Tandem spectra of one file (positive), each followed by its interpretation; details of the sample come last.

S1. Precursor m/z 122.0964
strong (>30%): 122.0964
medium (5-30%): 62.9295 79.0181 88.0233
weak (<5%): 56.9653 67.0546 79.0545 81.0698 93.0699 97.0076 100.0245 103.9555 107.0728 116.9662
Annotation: Ion C8H12N+, likely [M+H]+ of C8H11N; structure open. tR 3.4 min.

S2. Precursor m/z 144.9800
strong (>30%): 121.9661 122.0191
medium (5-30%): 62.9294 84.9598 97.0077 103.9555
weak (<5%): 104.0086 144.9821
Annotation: Reads as inorganic or metal-containing ion. tR 3.2 min.

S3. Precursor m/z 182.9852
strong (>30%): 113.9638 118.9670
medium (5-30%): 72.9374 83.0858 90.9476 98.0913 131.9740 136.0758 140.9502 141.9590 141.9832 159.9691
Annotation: Reads as inorganic or metal-containing ion. tR 2.9 min.

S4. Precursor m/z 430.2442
strong (>30%): 123.1163 [C9H15+] 216.1231 [C10H18NO4+] 430.2455 [C21H36NO8+ precursor]
medium (5-30%): 81.0699 [C6H9+] 84.0808 [C5H10N+ tetrahydropyridinium (piperidine type)] 115.0390 [C5H7O3+ from *C(=O)CCC(=O)OC] 159.0654 [C7H11O4+ from *CCOC(=O)CCC(=O)OC] 389.2295
weak (<5%): 91.9103 242.1372 383.4300
Annotation: Likely COC(=O)CCC(=O)OCCN1C(C)(C)CC(OC(=O)CCC(=O)OC)CC1(C)C (C21H35NO8, [M+H]+). Class: Carboxylic acids and derivatives. tR 3.1 min.
Candidates for C21H35NO8 [M+H]+, with the chance of each: COC(=O)CCC(=O)OCCN1C(C)(C)CC(OC(=O)CCC(=O)OC)CC1(C)C (77%) | other (23%)

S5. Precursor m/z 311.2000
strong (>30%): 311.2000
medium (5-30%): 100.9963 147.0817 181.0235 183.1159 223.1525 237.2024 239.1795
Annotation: Tentative composition C21H27O2+. tR 3.0 min.

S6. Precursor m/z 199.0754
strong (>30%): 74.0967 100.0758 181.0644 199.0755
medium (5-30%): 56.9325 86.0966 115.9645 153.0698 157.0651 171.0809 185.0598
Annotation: Neutral losses: H2O to 181.0644, C2H2O to 157.0651. Low-mass fragments fit 74.0967 C4H12N+. tR 3.1 min.

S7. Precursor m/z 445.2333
strong (>30%): 72.0811 [C4H10N+] 137.0598 [C8H9O2+] 250.1437 [C14H20NO3+] 267.1705 [C14H23N2O3+]
medium (5-30%): 179.0699 [C10H11O3+] 251.1484 445.2336 [C24H33N2O6+ precursor]
weak (<5%): 99.9466 102.9044 142.1134
Annotation: [M+H]+ of C24H32N2O6; best candidate, uncertain: JBIR-94, COc1cc(CCC(=O)NCCCCNC(=O)CCc2ccc(O)c(OC)c2)ccc1O. Class: Phenols. tR 3.4 min.
Candidates for C24H32N2O6 [M+H]+, with the chance of each: JBIR-94, COc1cc(CCC(=O)NCCCCNC(=O)CCc2ccc(O)c(OC)c2)ccc1O (70%) | other (30%)

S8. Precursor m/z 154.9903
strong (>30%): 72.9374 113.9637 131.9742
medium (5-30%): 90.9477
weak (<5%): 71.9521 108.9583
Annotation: Reads as inorganic or metal-containing ion. tR 3.0 min.

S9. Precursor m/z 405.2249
strong (>30%): 405.2246 [C21H34NaO6+ precursor]
medium (5-30%): 387.2138 [C21H32NaO5+ (loss of H2O)]
weak (<5%): 388.2175
Annotation: Ion C21H34NaO6+, likely [M+Na]+ of C21H34O6; structure open. tR 3.0 min.
Candidates for C21H34O6 [M+Na]+, with the chance of each: Sarcostin, CC(O)C1(O)CCC2(O)C3(O)CC=C4CC(O)CCC4(C)C3CC(O)C12C (16%) | CC(O)C1(O)CCC2(O)C3CC=C4CC(O)CCC4(C)C3C(O)C2(O)C1C (3%) | other (81%)

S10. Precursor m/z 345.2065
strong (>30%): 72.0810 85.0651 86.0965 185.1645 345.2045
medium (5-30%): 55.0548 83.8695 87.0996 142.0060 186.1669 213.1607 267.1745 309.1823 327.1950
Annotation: Neutral losses: H2O to 327.1950. Low-mass fragments fit 86.0965 C5H12N+, 85.0651 C5H9O+, 72.0810 C4H10N+, 55.0548 C4H7+. Commonly read as 86.0965 (leucine or isoleucine immonium), though other structures fit. tR 2.9 min.

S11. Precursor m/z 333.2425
strong (>30%): 297.2220 [C21H29O+ (loss of 2 H2O)] 315.2324 [C21H31O2+ (loss of H2O)] 333.2421 [C21H33O3+ precursor]
medium (5-30%): 85.0650 [C5H9O+] 93.0698 [C7H9+] 107.0858 [C8H11+] 121.1014 [C9H13+] 147.1174 [C11H15+] 149.1328 [C11H17+] 189.1266 [C13H17O+] 253.1965 255.2107 [C19H27+ (loss of C2H6O3)] 271.2062 [C19H27O+ (loss of C2H6O2)] 279.2107 [C21H27+ (loss of 3 H2O)]
Annotation: Tentatively Alfaxalone, CC(=O)C1CCC2C3CCC4CC(O)CCC4(C)C3C(=O)CC12C or a related isomer (C21H32O3, [M+H]+). Class: Steroids and steroid derivatives. tR 3.3 min.
Candidates for C21H32O3 [M+H]+, with the chance of each: Alfaxalone, CC(=O)C1CCC2C3CCC4CC(O)CCC4(C)C3C(=O)CC12C (45%) | CC(=O)C1CCC2C3CCC4CC(O)CCC4(C)C3C3OC3C12C (7%) | CC(=O)C1CCC2C3CCC4CC(O)CCC4(C)C34OC4CC12C (5%) | CC1OC2C(=O)C3C(CCC4CC(O)CCC43C)C3CCC1C23C (5%) | CC(=O)C1CCC2C3CCC4CCC(O)CC4(C)C3C(=O)CC12C (5%) | other (33%)

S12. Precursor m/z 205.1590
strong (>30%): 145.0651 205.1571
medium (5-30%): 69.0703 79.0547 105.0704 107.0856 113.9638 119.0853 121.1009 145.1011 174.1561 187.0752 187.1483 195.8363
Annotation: Neutral losses: H2O to 187.1483. Low-mass fragments fit 145.1011 C11H13+, 121.1009 C9H13+, 119.0853 C9H11+, 107.0856 C8H11+, 105.0704 C8H9+, 79.0547 C6H7+, 69.0703 C5H9+. tR 3.3 min.

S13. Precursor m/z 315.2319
strong (>30%): 297.2198 315.2314 [C21H31O2+ precursor]
medium (5-30%): 85.0648 [C5H9O+] 107.0857 [C8H11+] 119.0853 [C9H11+] 126.0910 159.1166 [C12H15+] 163.1121 [C11H15O+] 189.1280 [C13H17O+] 251.1793 [C19H23+ (loss of C2H8O2)] 253.1951 [C19H25+ (loss of C2H6O2)] 269.1896 [C19H25O+ (loss of C2H6O)] 279.2114 [C21H27+ (loss of 2 H2O)]
weak (<5%): 279.9895
Annotation: Composition C21H31O2+; not identified further. tR 3.3 min.
Candidates, with the chance of each: Alfaxalone, CC(=O)C1CCC2C3CCC4CC(O)CCC4(C)C3C(=O)CC12C as [M+H-H2O]+ (30%) | 7-Dehydropregnenolone, CC(=O)C1CCC2C3=CC=C4CC(O)CCC4(C)C3CCC12C as [M+H]+ (24%) | CC(=O)C1CCC2C3CC(O)C4CC(O)CCC4(C)C3=CCC12C as [M+H-H2O]+ (8%) | CC(=O)C1CCC2C3CC=C4CC(O)CCC4(C)C3CC(O)C12C as [M+H-H2O]+ (3%) | other (35%)

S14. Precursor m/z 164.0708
strong (>30%): 136.0757 [C8H10NO+ (loss of CO)]
medium (5-30%): 100.0243 164.0706 [C9H10NO2+ precursor]
weak (<5%): 118.0349 137.0793 139.9820 140.0705 140.9725
Annotation: Composition C9H10NO2+; not identified further. A better scan would help confirm this. tR 3.1 min.

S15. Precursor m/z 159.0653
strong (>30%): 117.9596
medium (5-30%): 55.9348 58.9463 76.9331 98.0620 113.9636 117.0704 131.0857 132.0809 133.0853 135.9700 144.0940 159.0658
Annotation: Tentative composition C7H11O4+. A better scan would help confirm this. tR 3.0 min.

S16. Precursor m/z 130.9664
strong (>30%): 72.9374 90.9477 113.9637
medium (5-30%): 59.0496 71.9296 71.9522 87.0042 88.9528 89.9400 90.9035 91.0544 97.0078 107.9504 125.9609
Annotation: Reads as inorganic or metal-containing ion. tR 3.5 min.

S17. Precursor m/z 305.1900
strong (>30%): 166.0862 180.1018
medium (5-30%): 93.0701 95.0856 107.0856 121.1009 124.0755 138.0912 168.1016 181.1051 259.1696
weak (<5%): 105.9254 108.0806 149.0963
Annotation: Low-mass fragments fit 121.1009 C9H13+, 107.0856 C8H11+, 95.0856 C7H11+, 93.0701 C7H9+. tR 3.2 min.

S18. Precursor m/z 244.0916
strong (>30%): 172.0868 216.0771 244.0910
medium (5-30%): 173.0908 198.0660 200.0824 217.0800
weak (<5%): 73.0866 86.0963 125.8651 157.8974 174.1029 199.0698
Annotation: [M+H]+ of C12H10N4O2; best candidate, uncertain: lumichrome, Cc1cc2nc3[nH]c(=O)[nH]c(=O)c3nc2cc1C. Class: Pteridines and derivatives. The selected precursor is its M+1 isotope peak. tR 3.2 min.

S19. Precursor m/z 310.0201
strong (>30%): 228.0478 [C13H10NOS+ (loss of H2O3S)]
medium (5-30%): 126.0908 229.0547 [C13H11NOS+•] 265.0861 310.0208 [C13H12NO4S2+ precursor]
weak (<5%): 124.0759 247.0751
Annotation: Tentative composition C13H12NO4S2+. tR 3.1 min.

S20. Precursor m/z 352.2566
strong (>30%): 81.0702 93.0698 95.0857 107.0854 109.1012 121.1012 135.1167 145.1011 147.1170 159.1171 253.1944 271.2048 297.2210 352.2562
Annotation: Low-mass fragments fit 147.1170 C11H15+, 145.1011 C11H13+, 135.1167 C10H15+, 121.1012 C9H13+, 109.1012 C8H13+, 107.0854 C8H11+, 95.0857 C7H11+, 93.0698 C7H9+, 81.0702 C6H9+. tR 3.4 min.

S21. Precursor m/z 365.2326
strong (>30%): 311.2001 [C21H27O2+ (loss of 3 H2O)] 365.2317 [C21H33O5+ precursor]
medium (5-30%): 81.0699 [C6H9+] 135.1169 [C10H15+] 145.1013 [C11H13+] 157.1010 [C12H13+] 169.1015 [C13H13+] 239.1797 [C18H23+] 251.1794 [C19H23+] 283.2055 [C20H27O+ (loss of CH6O4)] 301.2160 [C20H29O2+ (loss of CH2O2 + H2O)] 312.2033 329.2112 [C21H29O3+ (loss of 2 H2O)] 347.2217 [C21H31O4+ (loss of H2O)]
Annotation: Ion C21H33O5+, likely [M+H]+ of C21H32O5; structure open. tR 3.0 min.
Candidates for C21H32O5 [M+H]+, with the chance of each: 3a,11b,21-Trihydroxy-20-oxo-5b-pregnan-18-al, CC12CCC(O)CC1CCC1C2C(O)CC2(C=O)C(C(=O)CO)CCC12 (27%) | Tetrahydrocortisone, CC12CCC(O)CC1CCC1C2C(=O)CC2(C)C1CCC2(O)C(=O)CO (16%) | Tetrahydroaldosterone, CC12CCC(O)CC1CCC1C2C2CC3(C(O)O2)C(C(=O)CO)CCC13 (5%) | other (52%)

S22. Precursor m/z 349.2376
strong (>30%): 349.2375 [C21H33O4+ precursor]
medium (5-30%): 133.1012 [C10H13+] 145.1014 [C11H13+] 159.1167 [C12H15+] 187.1116 [C13H15O+] 241.1950 [C18H25+] 267.2104 [C20H27+ (loss of CH6O4)] 283.2047 [C20H27O+ (loss of CH6O3)] 285.2215 [C20H29O+ (loss of CH2O2 + H2O)] 295.2060 [C21H27O+ (loss of 3 H2O)] 301.2153 [C20H29O2+ (loss of CH4O2)] 313.2151 [C21H29O2+ (loss of 2 H2O)] 331.2269 [C21H31O3+ (loss of H2O)]
weak (<5%): 147.1166 [C11H15+]
Annotation: Tentatively Alfadolone, CC12CC(=O)C3C(CCC4CC(O)CCC43C)C1CCC2C(=O)CO or a related isomer (C21H32O4, [M+H]+). tR 3.3 min.
Candidates for C21H32O4 [M+H]+, with the chance of each: Alfadolone, CC12CC(=O)C3C(CCC4CC(O)CCC43C)C1CCC2C(=O)CO (42%) | CC(=O)C1(O)CCC2C3CCC4CC(O)CCC4(C)C3C(=O)CC21C (14%) | CC12CCCCC1CCC1C2C2CC3(C(O)O2)C(C(=O)CO)CCC13 (9%) | CC12CCC(O)CC1CCC1C2CCC2(C)C1CC1OC12C(=O)CO (4%) | CC12CC3OC34C(CCC3CCCCC34C)C1CCC2(O)C(=O)CO (4%) | other (27%)

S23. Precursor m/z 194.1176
strong (>30%): 135.0440 [C8H7O2+ (loss of C3H9N)] 194.1175 [C11H16NO2+ precursor]
medium (5-30%): 58.0656 [C3H8N+] 71.9522 111.9683 112.9781 129.9786 130.9890
weak (<5%): 70.9421 107.0490 112.9663 133.1013 136.0478
Annotation: Ion C11H16NO2+, likely [M]+ of C11H16NO2; structure open. tR 3.5 min.
Candidates for C11H16NO2 [M]+, with the chance of each: (4-carboxyphenyl)methyl-trimethylazanium, C[N+](C)(C)Cc1ccc(C(=O)O)cc1 (48%) | (3-carboxyphenyl)methyl-trimethylazanium, C[N+](C)(C)Cc1cccc(C(=O)O)c1 (3%) | other (49%)

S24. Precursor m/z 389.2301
strong (>30%): 389.2299 [C21H34NaO5+ precursor]
medium (5-30%): 371.2192 [C21H32NaO4+ (loss of H2O)]
weak (<5%): 372.2227
Annotation: [M+Na]+ of C21H34O5; best candidate, uncertain: Arbaprostil, CCCCCC(C)(O)C=CC1C(O)CC(=O)C1CC=CCCCC(=O)O. Class: Fatty Acyls. tR 3.3 min.
Candidates for C21H34O5 [M+Na]+, with the chance of each: Arbaprostil, CCCCCC(C)(O)C=CC1C(O)CC(=O)C1CC=CCCCC(=O)O (65%) | Prostaglandin E2 methyl ester, CCCCCC(O)C=CC1C(O)CC(=O)C1CC=CCCCC(=O)OC (4%) | CCCCCC(O)C=CC1C(CCCCCCC(=O)O)=C(C=O)CC1O (3%) | other (28%)

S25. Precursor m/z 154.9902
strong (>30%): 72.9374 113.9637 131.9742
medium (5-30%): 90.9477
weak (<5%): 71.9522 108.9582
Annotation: Reads as inorganic or metal-containing ion. tR 3.4 min.

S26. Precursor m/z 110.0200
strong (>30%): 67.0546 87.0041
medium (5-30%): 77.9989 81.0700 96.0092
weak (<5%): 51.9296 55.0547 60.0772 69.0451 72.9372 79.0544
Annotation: Reads as magnesium adduct ion (MgC2H4N3O+). A better scan would help confirm this. tR 3.4 min.

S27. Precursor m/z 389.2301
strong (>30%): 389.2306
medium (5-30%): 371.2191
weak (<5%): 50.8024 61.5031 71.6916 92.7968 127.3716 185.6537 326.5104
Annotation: Composition C21H34NaO5+; not identified further. A better scan would help confirm this. tR 3.5 min.

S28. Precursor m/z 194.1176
strong (>30%): 135.0440 [C8H7O2+ (loss of C3H9N)] 194.1174 [C11H16NO2+ precursor]
medium (5-30%): 58.0655 [C3H8N+] 71.9522 111.9684 112.9780 129.9789 130.9888
weak (<5%): 70.9421 107.0491 112.9666 136.0470 147.1165 148.9770
Annotation: Ion C11H16NO2+, likely [M]+ of C11H16NO2; structure open. tR 3.1 min.
Candidates for C11H16NO2 [M]+, with the chance of each: (4-carboxyphenyl)methyl-trimethylazanium, C[N+](C)(C)Cc1ccc(C(=O)O)cc1 (48%) | (3-carboxyphenyl)methyl-trimethylazanium, C[N+](C)(C)Cc1cccc(C(=O)O)c1 (3%) | other (49%)

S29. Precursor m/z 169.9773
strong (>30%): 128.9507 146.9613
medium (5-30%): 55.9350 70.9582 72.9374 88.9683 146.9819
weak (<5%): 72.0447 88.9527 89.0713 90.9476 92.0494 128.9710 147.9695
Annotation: Reads as inorganic or metal-containing ion. tR 3.4 min.

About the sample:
Organism: Rattus
Acquired on: Q Exactive
Preparation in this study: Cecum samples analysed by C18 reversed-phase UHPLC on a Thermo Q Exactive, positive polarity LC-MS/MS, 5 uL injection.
Material: cecum
Method: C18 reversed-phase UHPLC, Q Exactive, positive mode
Dataset: SEED - Rat Cecum
Tags: SEED, CMI, rat, cecum
